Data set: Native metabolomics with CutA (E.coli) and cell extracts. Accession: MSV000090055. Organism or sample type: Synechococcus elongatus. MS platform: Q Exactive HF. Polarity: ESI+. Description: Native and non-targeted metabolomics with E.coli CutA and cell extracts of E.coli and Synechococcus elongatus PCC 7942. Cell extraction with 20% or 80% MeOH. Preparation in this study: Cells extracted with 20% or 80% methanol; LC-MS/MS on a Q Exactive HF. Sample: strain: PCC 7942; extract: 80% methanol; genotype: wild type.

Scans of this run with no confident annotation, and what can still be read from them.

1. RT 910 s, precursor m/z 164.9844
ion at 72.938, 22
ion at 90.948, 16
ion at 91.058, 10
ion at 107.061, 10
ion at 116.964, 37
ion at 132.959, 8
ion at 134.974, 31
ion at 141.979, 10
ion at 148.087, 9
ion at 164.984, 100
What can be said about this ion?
Likely inorganic or metal-containing ion. (p = 0.80)

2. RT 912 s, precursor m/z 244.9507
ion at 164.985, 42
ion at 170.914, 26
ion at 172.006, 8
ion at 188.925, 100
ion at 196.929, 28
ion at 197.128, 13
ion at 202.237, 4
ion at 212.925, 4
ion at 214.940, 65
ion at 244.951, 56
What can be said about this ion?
Likely inorganic or metal-containing ion. (p = 0.80)

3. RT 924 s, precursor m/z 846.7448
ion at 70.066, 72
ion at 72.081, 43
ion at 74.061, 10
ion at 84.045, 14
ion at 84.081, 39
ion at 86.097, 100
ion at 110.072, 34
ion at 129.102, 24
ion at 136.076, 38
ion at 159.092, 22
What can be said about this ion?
Low-mass fragments fit 159.092 C10H11N2+, 136.076 C8H10NO+, 129.102 C6H13N2O+, 110.072 C5H8N3+, 86.097 C5H12N+, 84.081 C5H10N+, 84.045 C4H6NO+, 74.061 C3H8NO+, 72.081 C4H10N+, 70.066 C4H8N+. Commonly read as 159.092 (tryptophan immonium), 136.076 (tyrosine immonium), 110.072 (histidine immonium), though other structures fit.

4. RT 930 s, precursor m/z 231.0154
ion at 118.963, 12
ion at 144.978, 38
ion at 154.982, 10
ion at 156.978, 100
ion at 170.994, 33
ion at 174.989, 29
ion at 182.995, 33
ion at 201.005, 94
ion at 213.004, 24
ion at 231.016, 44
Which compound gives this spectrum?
Losses from the precursor: H2O to 213.004, CH2O to 201.005, C2H4O2 to 170.994.

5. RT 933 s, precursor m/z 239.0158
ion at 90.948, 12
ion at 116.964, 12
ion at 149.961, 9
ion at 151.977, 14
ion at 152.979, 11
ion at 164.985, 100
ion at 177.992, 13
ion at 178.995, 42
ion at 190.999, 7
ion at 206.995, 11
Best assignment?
Likely inorganic or metal-containing ion. (p = 0.80)

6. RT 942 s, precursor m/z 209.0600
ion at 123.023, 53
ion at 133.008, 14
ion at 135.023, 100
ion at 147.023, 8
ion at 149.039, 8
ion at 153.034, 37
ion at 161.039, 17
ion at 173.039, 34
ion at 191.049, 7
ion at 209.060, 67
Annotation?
Losses from the precursor: 2 H2O to 173.039. Tentative formulas, best first: C14H9O2+ 0.88.

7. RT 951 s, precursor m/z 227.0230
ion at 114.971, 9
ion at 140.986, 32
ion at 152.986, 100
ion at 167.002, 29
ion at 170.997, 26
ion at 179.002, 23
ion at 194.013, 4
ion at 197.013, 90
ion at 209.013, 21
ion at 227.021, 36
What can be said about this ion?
Likely metal adduct ion. (p = 0.79)

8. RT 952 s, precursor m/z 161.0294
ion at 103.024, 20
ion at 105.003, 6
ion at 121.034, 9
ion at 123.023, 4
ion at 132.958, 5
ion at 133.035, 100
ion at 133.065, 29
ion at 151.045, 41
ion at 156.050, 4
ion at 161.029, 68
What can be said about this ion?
Losses from the precursor: CO to 133.035.

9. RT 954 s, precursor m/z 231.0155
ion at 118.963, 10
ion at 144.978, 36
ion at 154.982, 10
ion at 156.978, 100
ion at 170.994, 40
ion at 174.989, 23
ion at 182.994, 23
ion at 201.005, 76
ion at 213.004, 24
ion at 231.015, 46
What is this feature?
Losses from the precursor: H2O to 213.004, CH2O to 201.005, C2H4O2 to 170.994.

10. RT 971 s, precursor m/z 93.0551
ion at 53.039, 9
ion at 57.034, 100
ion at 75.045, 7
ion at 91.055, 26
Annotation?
Losses from the precursor: 2 H2O to 57.034.

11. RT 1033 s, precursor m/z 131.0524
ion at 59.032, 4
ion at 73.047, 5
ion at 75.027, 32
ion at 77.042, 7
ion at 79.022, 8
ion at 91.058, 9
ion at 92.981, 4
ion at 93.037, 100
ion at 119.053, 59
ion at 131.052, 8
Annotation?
Best ion formula, uncertain: C6H11OS+. (p = 0.87).
Peaks:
  131.052 precursor
  93.037 C3H9OS+ (C3H2 lost)
  79.022 C2H7OS+ (C4H4 lost)
  77.042 C3H9S+ (C3H2O lost)
  75.027 C3H7S+ (C3H4O lost)

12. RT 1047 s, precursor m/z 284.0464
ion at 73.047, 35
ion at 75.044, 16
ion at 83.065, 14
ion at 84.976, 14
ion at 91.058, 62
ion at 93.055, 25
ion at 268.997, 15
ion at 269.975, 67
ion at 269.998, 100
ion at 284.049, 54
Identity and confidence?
Low-mass fragments fit 75.044 C3H7O2+.

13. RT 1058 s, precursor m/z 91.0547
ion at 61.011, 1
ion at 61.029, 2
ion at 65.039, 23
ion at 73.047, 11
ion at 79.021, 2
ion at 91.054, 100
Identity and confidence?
Likely siloxane background ion. (p = 0.95)

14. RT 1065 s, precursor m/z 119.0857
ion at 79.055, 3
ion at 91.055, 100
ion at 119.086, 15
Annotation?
Best ion formula, uncertain: C9H11+. (p = 0.87).
Ranked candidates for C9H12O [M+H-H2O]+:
  2-Phenyl-2-propanol, CC(C)(O)c1ccccc1, p=0.30
  not listed, p=0.70
Peaks:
  119.086 precursor
  91.055 C7H7+ (C2H4 lost)
